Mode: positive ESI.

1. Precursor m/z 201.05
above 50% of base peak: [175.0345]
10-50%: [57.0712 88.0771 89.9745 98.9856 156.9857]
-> No confident match or formula. RT 202 s.

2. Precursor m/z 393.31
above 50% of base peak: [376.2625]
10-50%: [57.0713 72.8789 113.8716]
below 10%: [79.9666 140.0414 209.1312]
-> Reads as siloxane background ion. A better scan would help confirm this. Confidence 0.93. RT 831 s.

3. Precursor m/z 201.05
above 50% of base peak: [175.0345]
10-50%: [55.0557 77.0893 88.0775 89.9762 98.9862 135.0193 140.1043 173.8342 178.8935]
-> Unassigned. RT 782 s.

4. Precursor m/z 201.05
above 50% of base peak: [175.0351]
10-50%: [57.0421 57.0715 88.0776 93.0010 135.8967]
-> Unknown. RT 512 s.

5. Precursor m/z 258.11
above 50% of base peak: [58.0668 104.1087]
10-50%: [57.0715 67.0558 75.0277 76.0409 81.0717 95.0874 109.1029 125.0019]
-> Not annotated. RT 819 s.

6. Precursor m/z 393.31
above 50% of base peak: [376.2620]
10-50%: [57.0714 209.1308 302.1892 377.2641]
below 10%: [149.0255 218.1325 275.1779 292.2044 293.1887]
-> Reads as siloxane background ion. A better scan would help confirm this. Confidence 0.93. RT 841 s.

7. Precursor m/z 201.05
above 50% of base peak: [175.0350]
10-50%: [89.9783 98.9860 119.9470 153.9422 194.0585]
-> Not annotated. RT 648 s.

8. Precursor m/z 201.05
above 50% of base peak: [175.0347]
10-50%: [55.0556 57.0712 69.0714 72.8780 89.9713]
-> Unknown. RT 673 s.

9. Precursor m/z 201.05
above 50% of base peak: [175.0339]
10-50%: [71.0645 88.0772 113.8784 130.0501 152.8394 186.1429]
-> Small ions: 130.0501 C5H8NO3+. RT 771 s.

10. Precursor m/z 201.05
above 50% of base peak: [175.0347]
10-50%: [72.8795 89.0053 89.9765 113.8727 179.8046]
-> Not annotated. RT 706 s.

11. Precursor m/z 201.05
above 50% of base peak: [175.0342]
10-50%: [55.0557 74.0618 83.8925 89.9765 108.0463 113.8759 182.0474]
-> Unknown. RT 684 s.

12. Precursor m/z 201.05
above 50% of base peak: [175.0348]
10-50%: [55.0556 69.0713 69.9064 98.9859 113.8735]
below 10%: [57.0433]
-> No annotation. RT 579 s.

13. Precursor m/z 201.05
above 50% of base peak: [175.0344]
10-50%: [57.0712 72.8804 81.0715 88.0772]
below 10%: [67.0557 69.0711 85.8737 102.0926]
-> Unknown. RT 823 s.

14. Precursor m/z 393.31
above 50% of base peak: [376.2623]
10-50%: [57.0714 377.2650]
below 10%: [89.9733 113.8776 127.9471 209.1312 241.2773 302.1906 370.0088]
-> Reads as siloxane background ion. A better scan would help confirm this. Confidence 0.93. RT 834 s.

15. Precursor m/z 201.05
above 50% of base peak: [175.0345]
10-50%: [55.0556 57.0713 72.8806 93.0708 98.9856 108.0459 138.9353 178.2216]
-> No confident match or formula. RT 760 s.

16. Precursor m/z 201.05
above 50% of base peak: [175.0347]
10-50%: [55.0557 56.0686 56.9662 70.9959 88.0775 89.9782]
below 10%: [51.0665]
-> Unassigned. RT 666 s.

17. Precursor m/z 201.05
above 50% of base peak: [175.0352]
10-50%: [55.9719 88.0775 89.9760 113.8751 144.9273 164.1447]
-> Unassigned. RT 272 s.

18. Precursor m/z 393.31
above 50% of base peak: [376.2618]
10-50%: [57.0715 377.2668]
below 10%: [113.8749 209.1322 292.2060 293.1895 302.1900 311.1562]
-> Reads as siloxane background ion. A better scan would help confirm this. Confidence 0.93. RT 828 s.

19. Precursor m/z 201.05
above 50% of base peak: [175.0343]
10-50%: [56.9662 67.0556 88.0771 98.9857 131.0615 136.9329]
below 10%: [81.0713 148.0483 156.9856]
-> No annotation. RT 210 s.

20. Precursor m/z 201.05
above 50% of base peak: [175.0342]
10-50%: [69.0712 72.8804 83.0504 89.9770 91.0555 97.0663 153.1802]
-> Not annotated. RT 695 s.

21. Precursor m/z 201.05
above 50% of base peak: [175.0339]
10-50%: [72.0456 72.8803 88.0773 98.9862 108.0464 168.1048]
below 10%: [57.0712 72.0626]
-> No confident match or formula. RT 877 s.

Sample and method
Organisms in the study include: Bacteria, Fungi
MS platform: Q Exactive Plus
Preparation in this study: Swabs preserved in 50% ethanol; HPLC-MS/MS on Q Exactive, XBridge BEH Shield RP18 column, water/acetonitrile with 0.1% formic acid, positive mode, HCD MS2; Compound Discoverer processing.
Material: building material coupon swab
Setting: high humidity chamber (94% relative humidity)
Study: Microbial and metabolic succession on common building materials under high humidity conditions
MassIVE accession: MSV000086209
